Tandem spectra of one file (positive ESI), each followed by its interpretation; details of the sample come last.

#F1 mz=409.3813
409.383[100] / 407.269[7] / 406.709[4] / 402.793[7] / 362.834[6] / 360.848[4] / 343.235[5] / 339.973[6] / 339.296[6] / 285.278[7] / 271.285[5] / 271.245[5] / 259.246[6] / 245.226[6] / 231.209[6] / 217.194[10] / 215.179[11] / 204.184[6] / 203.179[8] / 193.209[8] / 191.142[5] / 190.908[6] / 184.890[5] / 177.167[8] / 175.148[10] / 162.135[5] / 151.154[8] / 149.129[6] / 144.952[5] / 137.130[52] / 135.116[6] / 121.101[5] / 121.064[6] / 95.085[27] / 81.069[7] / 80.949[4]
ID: The ion is C30H49+. A better scan would help confirm this. Retention time: 13.0 min.

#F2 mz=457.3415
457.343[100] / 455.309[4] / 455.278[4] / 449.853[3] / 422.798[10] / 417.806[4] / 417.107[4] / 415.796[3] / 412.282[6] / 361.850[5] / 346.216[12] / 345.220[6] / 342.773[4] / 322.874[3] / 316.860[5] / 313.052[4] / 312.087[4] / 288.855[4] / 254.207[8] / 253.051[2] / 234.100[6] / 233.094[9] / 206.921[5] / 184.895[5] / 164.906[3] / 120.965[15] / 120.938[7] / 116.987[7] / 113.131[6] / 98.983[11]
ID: Best ion formula, uncertain: C24H51NaO4P+. Retention time: 12.4 min.

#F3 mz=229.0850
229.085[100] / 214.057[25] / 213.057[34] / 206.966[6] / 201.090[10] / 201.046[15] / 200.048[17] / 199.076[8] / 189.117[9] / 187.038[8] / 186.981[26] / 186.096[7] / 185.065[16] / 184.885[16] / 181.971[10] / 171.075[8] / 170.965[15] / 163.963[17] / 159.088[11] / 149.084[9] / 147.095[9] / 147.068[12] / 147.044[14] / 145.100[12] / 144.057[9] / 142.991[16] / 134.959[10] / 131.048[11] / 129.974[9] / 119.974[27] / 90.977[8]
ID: Precursor loses CO to 201.090, C3H6 to 187.038. Best ion formula, uncertain: C14H13O3+. Much of the strong signal is not assigned to this ion. Retention time: 12.4 min.

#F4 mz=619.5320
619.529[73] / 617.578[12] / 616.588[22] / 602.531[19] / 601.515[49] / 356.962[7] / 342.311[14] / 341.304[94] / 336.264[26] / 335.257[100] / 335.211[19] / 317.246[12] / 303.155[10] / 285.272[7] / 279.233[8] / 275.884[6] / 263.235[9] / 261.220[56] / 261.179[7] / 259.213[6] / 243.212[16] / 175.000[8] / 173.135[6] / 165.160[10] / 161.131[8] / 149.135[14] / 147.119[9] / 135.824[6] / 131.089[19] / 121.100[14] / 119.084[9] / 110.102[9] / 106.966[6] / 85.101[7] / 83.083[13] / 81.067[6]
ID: Best ion formula, uncertain: C39H71O5+. Retention time: 12.9 min.

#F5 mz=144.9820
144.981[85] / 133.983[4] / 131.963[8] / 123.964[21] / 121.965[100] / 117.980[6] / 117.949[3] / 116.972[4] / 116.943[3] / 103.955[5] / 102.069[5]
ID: Reads as inorganic or metal-containing ion. Confidence 0.80. Retention time: 13.0 min.

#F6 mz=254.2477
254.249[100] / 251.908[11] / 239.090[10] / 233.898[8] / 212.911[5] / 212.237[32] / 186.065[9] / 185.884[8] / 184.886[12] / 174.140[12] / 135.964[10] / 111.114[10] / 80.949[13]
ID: Precursor loses C2H2O to 212.237. Best ion formula, uncertain: C16H32NO+. Retention time: 12.7 min.

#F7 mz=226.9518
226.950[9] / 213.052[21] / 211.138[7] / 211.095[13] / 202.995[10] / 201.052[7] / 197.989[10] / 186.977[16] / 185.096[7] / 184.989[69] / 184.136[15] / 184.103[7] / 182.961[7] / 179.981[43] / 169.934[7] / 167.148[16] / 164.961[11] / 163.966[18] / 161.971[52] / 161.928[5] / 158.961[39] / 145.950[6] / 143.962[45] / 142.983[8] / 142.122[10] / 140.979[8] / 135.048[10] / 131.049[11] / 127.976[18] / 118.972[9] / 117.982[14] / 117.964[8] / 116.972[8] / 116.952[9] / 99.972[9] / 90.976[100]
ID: Reads as inorganic or metal-containing ion. Confidence 0.80. Retention time: 12.9 min.

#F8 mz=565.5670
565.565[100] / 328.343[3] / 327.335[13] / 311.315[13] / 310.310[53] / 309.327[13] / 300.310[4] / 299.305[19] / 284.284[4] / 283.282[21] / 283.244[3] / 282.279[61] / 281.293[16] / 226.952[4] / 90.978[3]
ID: Main product ions: 310.310 C20H40NO+, 299.305 C18H39N2O+, 282.279 C18H36NO+, 281.293 C18H37N2+. Likely N-[2-(hexadecanoylamino)ethyl]octadecanamide, CCCCCCCCCCCCCCCCCC(=O)NCCNC(=O)CCCCCCCCCCCCCCC or a close isomer (C36H72N2O2, [M+H]+). Confidence 0.72. Retention time: 13.1 min.
Ranked candidates for C36H72N2O2 [M+H]+: 0.72 N-[2-(hexadecanoylamino)ethyl]octadecanamide, CCCCCCCCCCCCCCCCCC(=O)NCCNC(=O)CCCCCCCCCCCCCCC | 0.28 none of these

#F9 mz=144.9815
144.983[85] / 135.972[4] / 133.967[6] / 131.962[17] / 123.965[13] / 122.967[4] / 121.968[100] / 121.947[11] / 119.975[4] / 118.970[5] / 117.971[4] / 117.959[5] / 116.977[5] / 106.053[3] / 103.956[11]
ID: Reads as inorganic or metal-containing ion. Confidence 0.80. Retention time: 12.4 min.

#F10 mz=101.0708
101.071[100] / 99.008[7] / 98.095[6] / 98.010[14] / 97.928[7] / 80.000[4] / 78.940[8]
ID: The ion is C4H9N2O+. A better scan would help confirm this. Retention time: 12.6 min.

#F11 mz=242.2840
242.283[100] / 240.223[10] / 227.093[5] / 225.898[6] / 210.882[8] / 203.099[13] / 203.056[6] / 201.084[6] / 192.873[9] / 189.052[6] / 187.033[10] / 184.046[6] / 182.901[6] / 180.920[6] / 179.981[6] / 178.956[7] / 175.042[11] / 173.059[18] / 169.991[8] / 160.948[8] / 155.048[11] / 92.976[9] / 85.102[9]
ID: Best ion formula, uncertain: C16H36N+. Retention time: 12.9 min.

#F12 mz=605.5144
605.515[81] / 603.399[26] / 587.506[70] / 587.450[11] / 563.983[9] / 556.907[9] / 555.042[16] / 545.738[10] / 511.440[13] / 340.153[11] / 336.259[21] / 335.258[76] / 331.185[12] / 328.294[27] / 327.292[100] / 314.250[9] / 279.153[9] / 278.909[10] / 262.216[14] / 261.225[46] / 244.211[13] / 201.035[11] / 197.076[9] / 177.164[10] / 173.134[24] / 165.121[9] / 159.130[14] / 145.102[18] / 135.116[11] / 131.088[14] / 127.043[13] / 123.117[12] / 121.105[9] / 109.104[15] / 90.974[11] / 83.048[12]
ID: Precursor loses H2O to 587.506. The ion is C38H69O5+. Retention time: 12.5 min.

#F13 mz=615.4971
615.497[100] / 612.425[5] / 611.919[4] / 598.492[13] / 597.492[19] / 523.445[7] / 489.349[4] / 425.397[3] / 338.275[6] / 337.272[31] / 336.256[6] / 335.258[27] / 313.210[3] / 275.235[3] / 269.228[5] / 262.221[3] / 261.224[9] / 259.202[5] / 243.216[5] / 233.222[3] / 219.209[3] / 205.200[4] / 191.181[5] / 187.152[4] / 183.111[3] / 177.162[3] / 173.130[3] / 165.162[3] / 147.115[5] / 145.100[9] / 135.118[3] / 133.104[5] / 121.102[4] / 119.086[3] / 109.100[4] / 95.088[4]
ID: Ion C39H67O5+, likely [M+H]+ of C39H66O5; structure open. Likely class: Glycerolipids. A better scan would help confirm this. Confidence 0.87. Retention time: 12.5 min.

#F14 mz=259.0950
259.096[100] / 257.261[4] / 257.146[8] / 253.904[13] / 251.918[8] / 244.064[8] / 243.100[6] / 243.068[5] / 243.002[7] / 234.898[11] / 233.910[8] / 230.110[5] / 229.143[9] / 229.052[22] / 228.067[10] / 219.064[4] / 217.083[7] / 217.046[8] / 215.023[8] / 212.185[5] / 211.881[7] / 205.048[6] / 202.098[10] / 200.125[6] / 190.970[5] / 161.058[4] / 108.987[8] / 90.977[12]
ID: Precursor loses C2H2O to 217.083. The ion is C15H15O4+. A better scan would help confirm this. Retention time: 12.8 min.

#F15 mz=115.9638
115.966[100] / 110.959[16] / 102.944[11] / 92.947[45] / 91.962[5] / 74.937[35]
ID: Reads as inorganic or metal-containing ion. Confidence 0.80. Retention time: 12.7 min.

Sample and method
Organism: Citrus sinensis
Instrument: maXis 4G
Preparation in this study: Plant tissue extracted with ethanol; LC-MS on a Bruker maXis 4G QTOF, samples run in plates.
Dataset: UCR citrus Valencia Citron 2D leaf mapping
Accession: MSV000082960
